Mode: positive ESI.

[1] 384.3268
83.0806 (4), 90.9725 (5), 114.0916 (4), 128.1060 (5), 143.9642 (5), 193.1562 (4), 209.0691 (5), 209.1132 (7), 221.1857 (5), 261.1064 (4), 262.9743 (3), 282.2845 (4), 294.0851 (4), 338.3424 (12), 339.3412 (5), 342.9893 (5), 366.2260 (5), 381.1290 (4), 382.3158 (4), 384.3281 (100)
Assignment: Tentative composition C23H46NOS+. The call may need more than this one scan. RT 5.7 min.

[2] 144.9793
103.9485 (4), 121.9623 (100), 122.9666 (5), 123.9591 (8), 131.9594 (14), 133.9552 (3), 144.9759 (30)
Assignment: Likely inorganic or metal-containing ion. This scan alone may not settle the call. RT 5.3 min.

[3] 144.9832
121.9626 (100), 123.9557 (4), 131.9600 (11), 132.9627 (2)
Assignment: Tentative composition C5H2N2NaS+. This scan alone may not settle the call. Much of the strong signal is not assigned to this ion. RT 5.7 min.

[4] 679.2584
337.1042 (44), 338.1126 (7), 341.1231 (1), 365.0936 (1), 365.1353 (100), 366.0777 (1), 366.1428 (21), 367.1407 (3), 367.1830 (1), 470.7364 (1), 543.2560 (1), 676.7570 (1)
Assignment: Tentative formulas, best first: C33H43O15+ 0.50; C31H44NaO15+ 0.08. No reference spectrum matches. RT 5.5 min.

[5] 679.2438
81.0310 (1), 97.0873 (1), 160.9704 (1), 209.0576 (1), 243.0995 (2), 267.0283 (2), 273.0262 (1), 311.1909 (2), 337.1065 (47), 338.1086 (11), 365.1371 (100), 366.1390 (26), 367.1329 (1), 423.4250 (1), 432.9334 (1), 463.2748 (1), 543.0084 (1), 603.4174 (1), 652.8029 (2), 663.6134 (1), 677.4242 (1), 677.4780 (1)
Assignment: Formula: undetermined. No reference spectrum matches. RT 5.5 min.

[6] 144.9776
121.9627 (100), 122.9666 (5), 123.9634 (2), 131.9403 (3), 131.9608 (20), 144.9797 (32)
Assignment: Likely inorganic or metal-containing ion. This scan alone may not settle the call. RT 5.6 min.

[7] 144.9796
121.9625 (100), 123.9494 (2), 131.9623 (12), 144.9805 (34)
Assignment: Likely inorganic or metal-containing ion. This scan alone may not settle the call. RT 5.4 min.

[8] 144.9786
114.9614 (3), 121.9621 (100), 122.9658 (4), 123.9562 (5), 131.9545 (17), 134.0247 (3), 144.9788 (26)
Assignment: Likely inorganic or metal-containing ion. RT 5.3 min.

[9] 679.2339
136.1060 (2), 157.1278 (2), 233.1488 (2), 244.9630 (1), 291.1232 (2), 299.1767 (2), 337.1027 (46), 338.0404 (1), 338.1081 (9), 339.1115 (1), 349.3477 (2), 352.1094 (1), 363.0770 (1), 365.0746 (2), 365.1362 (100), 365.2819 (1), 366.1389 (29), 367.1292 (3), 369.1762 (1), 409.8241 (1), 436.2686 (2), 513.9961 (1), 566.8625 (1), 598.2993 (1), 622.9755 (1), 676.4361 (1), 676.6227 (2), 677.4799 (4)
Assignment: Tentative formulas, best first: C34H40NaO13+ 0.16. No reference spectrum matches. RT 5.3 min.

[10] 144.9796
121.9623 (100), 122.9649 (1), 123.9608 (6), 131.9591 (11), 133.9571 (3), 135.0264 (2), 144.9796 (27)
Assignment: Likely inorganic or metal-containing ion. This scan alone may not settle the call. RT 5.5 min.

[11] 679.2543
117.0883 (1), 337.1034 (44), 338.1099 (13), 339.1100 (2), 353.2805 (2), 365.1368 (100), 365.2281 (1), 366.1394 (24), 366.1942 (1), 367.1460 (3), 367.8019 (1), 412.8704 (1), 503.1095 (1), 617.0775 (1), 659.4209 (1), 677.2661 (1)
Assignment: Tentative formulas, best first: C40H39O10+ 0.35. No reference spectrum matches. RT 5.4 min.

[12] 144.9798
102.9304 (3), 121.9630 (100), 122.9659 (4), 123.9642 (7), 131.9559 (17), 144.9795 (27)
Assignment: Likely inorganic or metal-containing ion. This scan alone may not settle the call. RT 5.4 min.

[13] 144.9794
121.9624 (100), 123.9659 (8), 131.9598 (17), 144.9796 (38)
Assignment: Likely inorganic or metal-containing ion. This scan alone may not settle the call. RT 5.3 min.

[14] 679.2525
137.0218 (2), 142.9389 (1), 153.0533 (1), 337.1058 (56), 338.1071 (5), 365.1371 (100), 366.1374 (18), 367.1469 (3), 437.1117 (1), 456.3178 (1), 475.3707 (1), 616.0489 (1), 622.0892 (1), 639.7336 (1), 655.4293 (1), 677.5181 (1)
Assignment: Tentative formulas, best first: C40H39O10+ 0.33. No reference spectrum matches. RT 5.3 min.

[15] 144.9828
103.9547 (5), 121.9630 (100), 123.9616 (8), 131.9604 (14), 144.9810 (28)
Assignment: Likely inorganic or metal-containing ion. This scan alone may not settle the call. RT 5.4 min.

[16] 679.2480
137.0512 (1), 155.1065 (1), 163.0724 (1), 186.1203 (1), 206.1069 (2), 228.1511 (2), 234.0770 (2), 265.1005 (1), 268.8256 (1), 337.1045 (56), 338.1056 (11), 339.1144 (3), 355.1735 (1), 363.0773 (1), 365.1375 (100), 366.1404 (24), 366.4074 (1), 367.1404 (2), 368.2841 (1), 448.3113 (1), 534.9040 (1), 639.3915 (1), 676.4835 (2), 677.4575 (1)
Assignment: Formula: undetermined. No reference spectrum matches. RT 5.7 min.

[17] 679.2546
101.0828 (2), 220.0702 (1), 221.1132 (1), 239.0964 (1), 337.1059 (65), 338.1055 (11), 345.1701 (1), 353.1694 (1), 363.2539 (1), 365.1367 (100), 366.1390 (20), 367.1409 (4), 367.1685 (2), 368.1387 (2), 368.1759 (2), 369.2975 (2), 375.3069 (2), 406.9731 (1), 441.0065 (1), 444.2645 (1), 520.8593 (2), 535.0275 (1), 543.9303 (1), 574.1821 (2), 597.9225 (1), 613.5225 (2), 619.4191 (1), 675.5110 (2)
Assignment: Tentative formulas, best first: C33H43O15+ 0.20; C31H44NaO15+ 0.08. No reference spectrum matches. RT 5.4 min.

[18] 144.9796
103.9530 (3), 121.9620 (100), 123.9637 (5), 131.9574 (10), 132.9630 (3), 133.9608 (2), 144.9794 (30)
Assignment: Likely inorganic or metal-containing ion. This scan alone may not settle the call. RT 5.6 min.

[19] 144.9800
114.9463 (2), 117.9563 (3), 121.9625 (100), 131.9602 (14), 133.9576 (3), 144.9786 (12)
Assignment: Likely inorganic or metal-containing ion. This scan alone may not settle the call. RT 5.4 min.

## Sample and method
Acquired on: maXis
Study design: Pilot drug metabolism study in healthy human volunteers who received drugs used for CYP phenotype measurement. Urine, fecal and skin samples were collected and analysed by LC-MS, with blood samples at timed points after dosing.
Run type: blank
Data set: DrugMetabolism
MassIVE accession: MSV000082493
